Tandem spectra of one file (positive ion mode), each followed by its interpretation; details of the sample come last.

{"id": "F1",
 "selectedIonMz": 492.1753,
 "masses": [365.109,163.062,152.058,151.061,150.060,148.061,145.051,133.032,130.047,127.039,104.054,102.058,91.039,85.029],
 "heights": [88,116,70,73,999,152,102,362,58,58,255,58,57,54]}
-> Fragments with one fitting formula: 127.039 C6H7O3+, 91.039 C3H7O3+. RT = 21 s

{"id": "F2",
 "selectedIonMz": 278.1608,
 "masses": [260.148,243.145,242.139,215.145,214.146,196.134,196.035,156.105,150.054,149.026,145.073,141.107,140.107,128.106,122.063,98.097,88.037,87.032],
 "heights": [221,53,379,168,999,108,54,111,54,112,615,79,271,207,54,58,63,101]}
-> Likely formula C12H23NO6 ([M+H]+, ion C12H24NO6+). RT = 34 s

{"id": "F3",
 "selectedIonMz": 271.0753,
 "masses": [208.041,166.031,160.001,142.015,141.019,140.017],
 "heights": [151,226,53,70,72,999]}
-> Likely 3-(Cystein-S-yl)paracetamol, CC(=O)Nc1ccc(O)c(SCC(N)C(=O)O)c1 (C11H14N2O4S, [M+H]+). Likely class: Carboxylic acids and derivatives. (p = 0.75). RT = 34 s.
Assigned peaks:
  m/z 140.017 C6H6NOS+ (C5H9NO3 lost)
  m/z 142.015 C5H4NO4+ (C6H11NS lost)
Ranked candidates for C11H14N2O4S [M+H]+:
  3-(Cystein-S-yl)paracetamol, CC(=O)Nc1ccc(O)c(SCC(N)C(=O)O)c1 (0.75)
  other (0.25)

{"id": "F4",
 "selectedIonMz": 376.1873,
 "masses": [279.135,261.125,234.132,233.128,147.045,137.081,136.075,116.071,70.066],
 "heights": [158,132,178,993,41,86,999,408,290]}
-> Tentatively Pro-Tyr-Pro, O=C(NC(Cc1ccc(O)cc1)C(=O)N1CCCC1C(=O)O)C1CCCN1 or a related isomer (C19H25N3O5, [M+H]+). (p = 0.64). RT = 79 s.
Assigned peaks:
  m/z 70.066 C4H8N+
  m/z 116.071 C5H10NO2+
  m/z 136.075 C8H10NO+
  m/z 147.045 C9H7O2+
  m/z 233.128 C13H17N2O2+ (C6H9NO3 lost)
  m/z 261.125 C14H17N2O3+ (C5H9NO2 lost)
  m/z 279.135 C14H19N2O4+ (C5H7NO lost)
Ranked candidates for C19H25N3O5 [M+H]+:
  Pro-Tyr-Pro, O=C(NC(Cc1ccc(O)cc1)C(=O)N1CCCC1C(=O)O)C1CCCN1 (0.64)
  Tyr-Pro-Pro, NC(Cc1ccc(O)cc1)C(=O)N1CCCC1C(=O)N1CCCC1C(=O)O (0.08)
  other (0.28)

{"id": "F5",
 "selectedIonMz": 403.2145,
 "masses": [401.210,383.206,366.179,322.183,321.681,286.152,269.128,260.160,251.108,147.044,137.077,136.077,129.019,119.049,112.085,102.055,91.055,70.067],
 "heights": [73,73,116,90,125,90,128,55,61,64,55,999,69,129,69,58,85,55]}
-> Fragments with one fitting formula: 129.019 C5H5O4+, 102.055 C4H8NO2+, 91.055 C7H7+. RT = 148 s

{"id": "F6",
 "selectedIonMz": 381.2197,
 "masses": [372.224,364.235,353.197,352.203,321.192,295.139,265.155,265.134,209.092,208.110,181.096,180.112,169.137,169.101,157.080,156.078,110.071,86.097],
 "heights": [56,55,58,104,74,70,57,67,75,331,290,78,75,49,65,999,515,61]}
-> Fragments with one fitting formula: 110.071 C5H8N3+, 86.097 C5H12N+. Commonly read as 110.071 (histidine immonium), though other structures fit. RT = 153 s

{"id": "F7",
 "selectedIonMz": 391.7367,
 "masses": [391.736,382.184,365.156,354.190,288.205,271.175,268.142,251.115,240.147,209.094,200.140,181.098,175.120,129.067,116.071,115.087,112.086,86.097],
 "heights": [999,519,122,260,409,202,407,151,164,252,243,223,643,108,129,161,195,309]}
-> Fragments with one fitting formula: 129.067 C5H9N2O2+, 116.071 C5H10NO2+, 115.087 C5H11N2O+, 86.097 C5H12N+. Commonly read as 86.097 (leucine or isoleucine immonium), though other structures fit. RT = 159 s

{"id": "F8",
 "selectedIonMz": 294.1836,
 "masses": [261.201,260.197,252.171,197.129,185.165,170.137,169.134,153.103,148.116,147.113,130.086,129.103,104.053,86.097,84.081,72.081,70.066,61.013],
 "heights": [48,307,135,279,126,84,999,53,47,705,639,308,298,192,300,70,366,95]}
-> Fragments with one fitting formula: 153.103 C8H13N2O+, 147.113 C6H15N2O2+, 130.086 C6H12NO2+, 129.103 C6H13N2O+, 86.097 C5H12N+, 84.081 C5H10N+, 72.081 C4H10N+, 70.066 C4H8N+. Commonly read as 86.097 (leucine or isoleucine immonium), 84.081 (lysine or pipecolate immonium), 70.066 (proline immonium), though other structures fit. RT = 165 s

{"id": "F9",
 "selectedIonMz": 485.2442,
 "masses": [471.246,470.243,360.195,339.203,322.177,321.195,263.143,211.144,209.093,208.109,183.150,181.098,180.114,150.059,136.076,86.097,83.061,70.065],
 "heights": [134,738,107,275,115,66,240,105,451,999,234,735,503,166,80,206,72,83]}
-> Fragments with one fitting formula: 136.076 C8H10NO+, 86.097 C5H12N+, 83.061 C4H7N2+, 70.065 C4H8N+. Commonly read as 86.097 (leucine or isoleucine immonium), though other structures fit. RT = 168 s

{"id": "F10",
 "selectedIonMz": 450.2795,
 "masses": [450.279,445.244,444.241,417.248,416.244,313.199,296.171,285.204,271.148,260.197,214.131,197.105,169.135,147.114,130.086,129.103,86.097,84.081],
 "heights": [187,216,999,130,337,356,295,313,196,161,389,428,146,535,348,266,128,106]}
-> Fragments with one fitting formula: 169.135 C9H17N2O+, 147.114 C6H15N2O2+, 129.103 C6H13N2O+, 86.097 C5H12N+, 84.081 C5H10N+. RT = 169 s

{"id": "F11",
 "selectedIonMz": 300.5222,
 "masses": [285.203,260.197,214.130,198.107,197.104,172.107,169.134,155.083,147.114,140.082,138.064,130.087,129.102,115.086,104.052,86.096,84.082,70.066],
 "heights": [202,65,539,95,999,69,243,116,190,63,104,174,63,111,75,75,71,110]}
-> Fragments with one fitting formula: 86.096 C5H12N+, 84.082 C5H10N+. RT = 170 s

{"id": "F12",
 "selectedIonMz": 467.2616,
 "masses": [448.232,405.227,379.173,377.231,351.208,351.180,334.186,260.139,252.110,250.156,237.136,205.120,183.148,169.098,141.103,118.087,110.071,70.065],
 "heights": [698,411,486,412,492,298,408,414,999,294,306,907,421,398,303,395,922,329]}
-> Fragments with one fitting formula: 169.098 C8H13N2O2+, 141.103 C7H13N2O+, 118.087 C5H12NO2+, 110.071 C5H8N3+, 70.065 C4H8N+. Commonly read as 110.071 (histidine immonium), 70.065 (proline immonium), though other structures fit. Formula candidates: C21H35N6O6+ 0.41. RT = 183 s

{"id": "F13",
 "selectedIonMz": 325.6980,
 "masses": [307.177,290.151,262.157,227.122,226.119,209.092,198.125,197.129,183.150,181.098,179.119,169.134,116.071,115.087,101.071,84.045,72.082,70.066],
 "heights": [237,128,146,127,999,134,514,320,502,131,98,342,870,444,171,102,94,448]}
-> Fragments with one fitting formula: 116.071 C5H10NO2+, 115.087 C5H11N2O+, 101.071 C4H9N2O+, 84.045 C4H6NO+, 70.066 C4H8N+. Commonly read as 70.066 (proline immonium), though other structures fit. RT = 185 s

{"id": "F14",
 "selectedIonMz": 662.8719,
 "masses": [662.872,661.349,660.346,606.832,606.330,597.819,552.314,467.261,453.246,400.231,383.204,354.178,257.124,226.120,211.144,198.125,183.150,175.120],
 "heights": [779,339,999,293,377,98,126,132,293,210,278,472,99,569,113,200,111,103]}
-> Not annotated. RT = 186 s

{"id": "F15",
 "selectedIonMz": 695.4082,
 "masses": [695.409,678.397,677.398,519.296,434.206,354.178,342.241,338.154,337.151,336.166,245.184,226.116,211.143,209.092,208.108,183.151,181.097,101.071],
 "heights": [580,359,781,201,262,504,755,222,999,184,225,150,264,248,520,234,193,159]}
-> Neutral losses: H2O to 677.398. Fragments with one fitting formula: 101.071 C4H9N2O+. RT = 198 s

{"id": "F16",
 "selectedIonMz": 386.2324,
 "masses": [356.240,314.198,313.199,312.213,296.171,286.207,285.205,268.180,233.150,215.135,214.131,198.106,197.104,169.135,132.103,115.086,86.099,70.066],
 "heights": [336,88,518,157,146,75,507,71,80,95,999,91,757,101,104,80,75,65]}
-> Fragments with one fitting formula: 132.103 C6H14NO2+, 115.086 C5H11N2O+. RT = 201 s

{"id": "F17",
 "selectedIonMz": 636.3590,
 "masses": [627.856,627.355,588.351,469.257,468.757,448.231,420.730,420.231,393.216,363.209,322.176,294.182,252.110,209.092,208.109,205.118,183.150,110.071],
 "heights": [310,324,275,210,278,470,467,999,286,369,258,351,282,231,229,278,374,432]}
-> Fragments with one fitting formula: 110.071 C5H8N3+. Commonly read as 110.071 (histidine immonium), though other structures fit. RT = 205 s

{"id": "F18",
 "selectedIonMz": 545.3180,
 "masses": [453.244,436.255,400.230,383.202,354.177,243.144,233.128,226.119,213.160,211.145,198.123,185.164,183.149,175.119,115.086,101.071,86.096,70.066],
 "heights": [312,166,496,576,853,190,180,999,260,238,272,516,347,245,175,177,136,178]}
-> Fragments with one fitting formula: 101.071 C4H9N2O+, 70.066 C4H8N+. Commonly read as 70.066 (proline immonium), though other structures fit. RT = 220 s

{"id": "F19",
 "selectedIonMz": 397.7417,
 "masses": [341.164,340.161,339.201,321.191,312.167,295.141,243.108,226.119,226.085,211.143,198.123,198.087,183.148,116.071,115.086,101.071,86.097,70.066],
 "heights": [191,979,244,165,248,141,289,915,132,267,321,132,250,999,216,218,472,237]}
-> Fragments with one fitting formula: 116.071 C5H10NO2+, 101.071 C4H9N2O+, 86.097 C5H12N+, 70.066 C4H8N+. Commonly read as 86.097 (leucine or isoleucine immonium), 70.066 (proline immonium), though other structures fit. RT = 220 s

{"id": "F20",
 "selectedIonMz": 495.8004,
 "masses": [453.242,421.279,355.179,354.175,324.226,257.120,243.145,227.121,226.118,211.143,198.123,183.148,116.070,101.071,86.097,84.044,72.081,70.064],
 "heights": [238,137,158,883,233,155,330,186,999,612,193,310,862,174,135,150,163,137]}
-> Fragments with one fitting formula: 101.071 C4H9N2O+, 86.097 C5H12N+, 84.044 C4H6NO+, 72.081 C4H10N+. RT = 224 s

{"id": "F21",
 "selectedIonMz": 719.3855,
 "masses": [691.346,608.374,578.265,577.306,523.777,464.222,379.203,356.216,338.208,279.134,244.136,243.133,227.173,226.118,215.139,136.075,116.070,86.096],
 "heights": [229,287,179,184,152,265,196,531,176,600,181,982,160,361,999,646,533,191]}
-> Best ion formula, uncertain: C31H55N6O13+. The call may need more than this one scan. (p = 0.70). RT = 224 s.
Assigned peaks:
  m/z 86.096 C5H12N+
  m/z 116.070 C5H10NO2+
  m/z 136.075 C6H8N4+•
  m/z 215.139 C10H19N2O3+
  m/z 243.133 C9H17N5O3+•
  m/z 279.134 C12H17N5O3+•
  m/z 338.208 C17H28N3O4+
  m/z 356.216 C12H30N5O7+
  m/z 379.203 C23H27N2O3+
  m/z 464.222 C14H34N5O12+
  m/z 577.306 C20H45N6O13+ (C11H10 lost)
Ranked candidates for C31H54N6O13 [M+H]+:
  O=C(O)CCC(=O)NCCCCCN(O)C(=O)CCC(=O)NCCCCCN(O)C(=O)CCC(=O)NCCCCCN(O)C(=O)CCC(=O)O (in silico) (0.10)
  other (0.90)

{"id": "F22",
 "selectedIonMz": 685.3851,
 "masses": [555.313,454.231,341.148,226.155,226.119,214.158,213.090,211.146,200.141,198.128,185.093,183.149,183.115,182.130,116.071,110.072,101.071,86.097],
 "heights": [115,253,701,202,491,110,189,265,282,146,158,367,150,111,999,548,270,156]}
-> Fragments with one fitting formula: 116.071 C5H10NO2+, 110.072 C5H8N3+, 101.071 C4H9N2O+, 86.097 C5H12N+. Commonly read as 110.072 (histidine immonium), 86.097 (leucine or isoleucine immonium), though other structures fit. RT = 261 s

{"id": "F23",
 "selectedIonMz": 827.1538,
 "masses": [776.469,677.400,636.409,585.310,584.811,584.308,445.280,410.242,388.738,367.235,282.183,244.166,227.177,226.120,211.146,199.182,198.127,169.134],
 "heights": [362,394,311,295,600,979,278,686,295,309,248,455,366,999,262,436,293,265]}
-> Fragments with one fitting formula: 169.134 C9H17N2O+. RT = 261 s

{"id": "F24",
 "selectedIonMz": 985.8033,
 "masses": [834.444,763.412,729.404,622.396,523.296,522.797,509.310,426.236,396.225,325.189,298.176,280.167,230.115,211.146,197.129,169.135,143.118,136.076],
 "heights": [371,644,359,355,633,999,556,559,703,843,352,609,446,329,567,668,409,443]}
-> Fragments with one fitting formula: 169.135 C9H17N2O+, 143.118 C7H15N2O+. RT = 268 s

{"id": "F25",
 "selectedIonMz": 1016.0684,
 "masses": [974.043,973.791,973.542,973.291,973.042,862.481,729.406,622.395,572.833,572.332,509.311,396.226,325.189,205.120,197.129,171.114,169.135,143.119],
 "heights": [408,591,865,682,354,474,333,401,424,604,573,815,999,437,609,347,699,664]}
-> Fragments with one fitting formula: 171.114 C8H15N2O2+, 169.135 C9H17N2O+, 143.119 C7H15N2O+. RT = 272 s

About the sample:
Organism: Homo sapiens
MS platform: maXis
Study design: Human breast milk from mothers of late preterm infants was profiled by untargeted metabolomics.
Preparation in this study: Milk extracted with ethanol; C18 reversed-phase UPLC on a Bruker maXis Impact, positive mode LC-MS/MS.
Material: breast milk
Method: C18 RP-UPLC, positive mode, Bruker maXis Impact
Extract: ethanol
Clinical group: healthy
Tags: SEED, untargeted metabolomics, human breast milk
